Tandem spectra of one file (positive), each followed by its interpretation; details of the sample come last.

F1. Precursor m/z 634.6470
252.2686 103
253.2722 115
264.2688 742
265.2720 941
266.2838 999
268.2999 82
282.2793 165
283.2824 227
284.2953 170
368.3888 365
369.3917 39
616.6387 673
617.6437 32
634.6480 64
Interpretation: Ion formula probably C42H84NO2+. This scan alone may not settle the call. Elutes at 1511 s.
Candidates for C42H83NO2 [M+H]+, with the chance of each: N-[(E,2S,3R)-3-hydroxyoctadec-4-en-2-yl]tetracosanamide, CCCCCCCCCCCCCC=CC(O)C(C)NC(=O)CCCCCCCCCCCCCCCCCCCCCCC (0.25); something else (0.75)
Assigned peaks: 252.2686 C17H34N+; 264.2688 C18H34N+; 266.2838 C18H36N+; 268.2999 C18H38N+; 282.2793 C18H36NO+; 284.2953 C18H38NO+; 368.3888 C24H50NO+; 616.6387 C42H82NO+; 634.6480 C42H84NO2+ precursor

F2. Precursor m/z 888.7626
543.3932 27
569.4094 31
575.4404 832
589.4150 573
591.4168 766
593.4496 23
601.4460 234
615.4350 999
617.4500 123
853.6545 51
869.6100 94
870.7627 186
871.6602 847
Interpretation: The ion is C55H102NO7+. This scan alone may not settle the call. Much of the strong signal is not assigned to this ion. Elutes at 1513 s.

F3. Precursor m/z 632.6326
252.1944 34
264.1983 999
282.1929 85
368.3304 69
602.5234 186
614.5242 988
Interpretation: Likely inorganic or metal-containing ion. Elutes at 1514 s.

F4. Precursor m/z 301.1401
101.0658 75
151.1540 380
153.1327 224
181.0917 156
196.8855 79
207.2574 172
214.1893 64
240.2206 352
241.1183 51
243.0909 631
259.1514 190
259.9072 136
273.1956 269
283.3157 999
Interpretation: Ion formula probably C16H22NaO4+. This scan alone may not settle the call. Much of the strong signal is not assigned to this ion. Elutes at 1515 s.

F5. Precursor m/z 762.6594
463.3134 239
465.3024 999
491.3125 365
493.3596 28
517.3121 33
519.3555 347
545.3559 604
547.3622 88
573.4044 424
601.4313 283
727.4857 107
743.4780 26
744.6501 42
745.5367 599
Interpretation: The ion is C47H88NO6+. This scan alone may not settle the call. Much of the strong signal is not assigned to this ion. Elutes at 1519 s.

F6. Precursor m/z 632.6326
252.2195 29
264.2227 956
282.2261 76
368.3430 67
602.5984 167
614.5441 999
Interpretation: Ion formula probably C42H82NO2+. This scan alone may not settle the call. Much of the strong signal is not assigned to this ion. Elutes at 1524 s.

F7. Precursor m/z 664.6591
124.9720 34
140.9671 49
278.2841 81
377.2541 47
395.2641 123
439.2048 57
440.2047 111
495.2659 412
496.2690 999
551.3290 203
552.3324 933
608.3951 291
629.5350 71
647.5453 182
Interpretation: Ion formula probably C43H86NO3+. Much of the strong signal is not assigned to this ion. Elutes at 1528 s.

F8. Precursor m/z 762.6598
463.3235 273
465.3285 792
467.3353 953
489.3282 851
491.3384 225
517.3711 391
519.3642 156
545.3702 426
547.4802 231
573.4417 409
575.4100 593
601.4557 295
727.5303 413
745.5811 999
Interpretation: Ion formula probably C47H88NO6+. Much of the strong signal is not assigned to this ion. Elutes at 1530 s.

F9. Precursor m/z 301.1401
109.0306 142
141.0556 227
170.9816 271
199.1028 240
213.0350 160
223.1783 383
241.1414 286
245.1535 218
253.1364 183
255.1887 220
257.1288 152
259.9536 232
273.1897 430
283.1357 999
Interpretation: Ion formula probably C16H22NaO4+. This scan alone may not settle the call. Much of the strong signal is not assigned to this ion. Elutes at 1530 s.

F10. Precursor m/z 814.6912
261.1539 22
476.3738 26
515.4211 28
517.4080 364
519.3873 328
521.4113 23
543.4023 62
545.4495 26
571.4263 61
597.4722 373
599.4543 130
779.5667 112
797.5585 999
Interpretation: Ion formula probably C51H92NO6+. This scan alone may not settle the call. Elutes at 1532 s.

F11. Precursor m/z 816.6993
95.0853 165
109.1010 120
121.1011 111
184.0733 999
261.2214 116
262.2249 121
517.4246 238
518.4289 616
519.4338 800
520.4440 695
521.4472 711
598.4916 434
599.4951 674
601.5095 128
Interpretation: Small ions: 121.1011 C9H13+, 109.1010 C8H13+, 95.0853 C7H11+. Elutes at 1536 s.

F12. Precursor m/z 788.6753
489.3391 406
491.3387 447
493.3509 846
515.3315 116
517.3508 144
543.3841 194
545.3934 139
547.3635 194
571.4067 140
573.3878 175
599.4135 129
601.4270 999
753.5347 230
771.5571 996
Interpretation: Ion formula probably C49H90NO6+. This scan alone may not settle the call. Much of the strong signal is not assigned to this ion. Elutes at 1540 s.

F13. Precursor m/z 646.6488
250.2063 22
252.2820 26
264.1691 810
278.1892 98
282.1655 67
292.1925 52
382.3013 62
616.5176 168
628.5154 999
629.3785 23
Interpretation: The ion is C43H84NO2+. This scan alone may not settle the call. Much of the strong signal is not assigned to this ion. Elutes at 1540 s.

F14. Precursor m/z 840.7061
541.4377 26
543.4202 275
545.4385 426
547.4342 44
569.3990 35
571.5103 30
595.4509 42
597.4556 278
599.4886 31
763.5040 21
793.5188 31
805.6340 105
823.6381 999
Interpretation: Ion formula probably C53H94NO6+. Much of the strong signal is not assigned to this ion. Elutes at 1541 s.

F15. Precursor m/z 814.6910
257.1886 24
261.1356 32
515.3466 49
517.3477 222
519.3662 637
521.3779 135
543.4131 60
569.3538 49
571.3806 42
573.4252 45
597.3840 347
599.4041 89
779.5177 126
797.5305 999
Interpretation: The ion is C51H92NO6+. This scan alone may not settle the call. Much of the strong signal is not assigned to this ion. Elutes at 1542 s.

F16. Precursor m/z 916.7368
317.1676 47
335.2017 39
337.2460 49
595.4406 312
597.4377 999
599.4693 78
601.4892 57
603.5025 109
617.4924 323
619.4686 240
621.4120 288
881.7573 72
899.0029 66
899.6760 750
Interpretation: Ion formula probably C59H98NO6+. Elutes at 1543 s.

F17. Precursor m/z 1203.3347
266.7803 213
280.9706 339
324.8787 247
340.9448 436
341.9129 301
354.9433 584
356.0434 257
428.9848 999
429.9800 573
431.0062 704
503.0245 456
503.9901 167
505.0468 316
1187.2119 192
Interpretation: Likely siloxane background ion. This scan alone may not settle the call. Elutes at 1545 s.

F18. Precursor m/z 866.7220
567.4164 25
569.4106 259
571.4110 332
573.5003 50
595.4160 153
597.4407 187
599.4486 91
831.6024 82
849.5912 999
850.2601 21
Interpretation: Ion formula probably C55H96NO6+. This scan alone may not settle the call. Much of the strong signal is not assigned to this ion. Elutes at 1547 s.

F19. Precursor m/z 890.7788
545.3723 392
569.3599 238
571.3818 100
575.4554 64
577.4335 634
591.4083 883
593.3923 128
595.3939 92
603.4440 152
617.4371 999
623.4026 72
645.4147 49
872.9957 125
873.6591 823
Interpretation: The ion is C55H104NO7+. This scan alone may not settle the call. Much of the strong signal is not assigned to this ion. Elutes at 1548 s.

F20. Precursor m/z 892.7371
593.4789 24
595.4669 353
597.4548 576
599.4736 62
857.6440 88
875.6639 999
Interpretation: Ion formula probably C57H98NO6+. Much of the strong signal is not assigned to this ion. Elutes at 1550 s.

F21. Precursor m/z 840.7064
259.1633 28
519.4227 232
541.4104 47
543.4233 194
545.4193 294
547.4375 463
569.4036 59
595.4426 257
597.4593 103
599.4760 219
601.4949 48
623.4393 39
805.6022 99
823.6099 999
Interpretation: Ion formula probably C53H94NO6+. This scan alone may not settle the call. Much of the strong signal is not assigned to this ion. Elutes at 1550 s.

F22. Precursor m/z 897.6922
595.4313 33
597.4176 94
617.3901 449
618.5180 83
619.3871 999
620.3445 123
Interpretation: The ion is C57H94NaO6+. This scan alone may not settle the call. Much of the strong signal is not assigned to this ion. Elutes at 1553 s.

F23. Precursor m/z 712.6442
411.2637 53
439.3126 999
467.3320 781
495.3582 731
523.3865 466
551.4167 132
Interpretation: Ion formula probably C43H86NO6+. This scan alone may not settle the call. Much of the strong signal is not assigned to this ion. Elutes at 1553 s.

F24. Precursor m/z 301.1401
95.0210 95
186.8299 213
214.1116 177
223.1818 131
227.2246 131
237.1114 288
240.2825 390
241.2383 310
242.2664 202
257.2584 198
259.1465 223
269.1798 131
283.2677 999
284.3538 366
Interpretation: Ion formula probably C16H22NaO4+. This scan alone may not settle the call. Much of the strong signal is not assigned to this ion. Elutes at 1555 s.

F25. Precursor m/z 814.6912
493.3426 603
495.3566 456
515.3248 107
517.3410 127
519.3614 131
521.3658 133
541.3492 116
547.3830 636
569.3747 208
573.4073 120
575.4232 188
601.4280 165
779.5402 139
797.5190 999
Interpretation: The ion is C51H92NO6+. This scan alone may not settle the call. Elutes at 1555 s.

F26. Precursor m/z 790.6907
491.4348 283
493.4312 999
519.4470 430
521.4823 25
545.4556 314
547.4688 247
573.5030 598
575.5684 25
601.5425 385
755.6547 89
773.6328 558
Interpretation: The ion is C49H92NO6+. This scan alone may not settle the call. Elutes at 1558 s.

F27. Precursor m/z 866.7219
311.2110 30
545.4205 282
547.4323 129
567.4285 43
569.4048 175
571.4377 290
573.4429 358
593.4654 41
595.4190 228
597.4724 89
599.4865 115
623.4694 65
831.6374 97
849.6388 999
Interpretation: The ion is C55H96NO6+. This scan alone may not settle the call. Elutes at 1558 s.

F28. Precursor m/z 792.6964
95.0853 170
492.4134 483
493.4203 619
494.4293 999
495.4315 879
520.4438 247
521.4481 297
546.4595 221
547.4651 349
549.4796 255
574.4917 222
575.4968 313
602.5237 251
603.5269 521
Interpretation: Ion formula probably C49H92NO6+. What was isolated is the M+2 isotope of that ion. Elutes at 1561 s.

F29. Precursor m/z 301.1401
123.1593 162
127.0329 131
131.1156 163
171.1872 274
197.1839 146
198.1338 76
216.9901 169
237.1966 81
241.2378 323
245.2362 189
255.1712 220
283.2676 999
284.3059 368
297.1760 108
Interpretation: Ion formula probably C16H22NaO4+. This scan alone may not settle the call. Elutes at 1565 s.

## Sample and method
Sample origin: Homo sapiens
Instrument: LTQ Velos ETD
Run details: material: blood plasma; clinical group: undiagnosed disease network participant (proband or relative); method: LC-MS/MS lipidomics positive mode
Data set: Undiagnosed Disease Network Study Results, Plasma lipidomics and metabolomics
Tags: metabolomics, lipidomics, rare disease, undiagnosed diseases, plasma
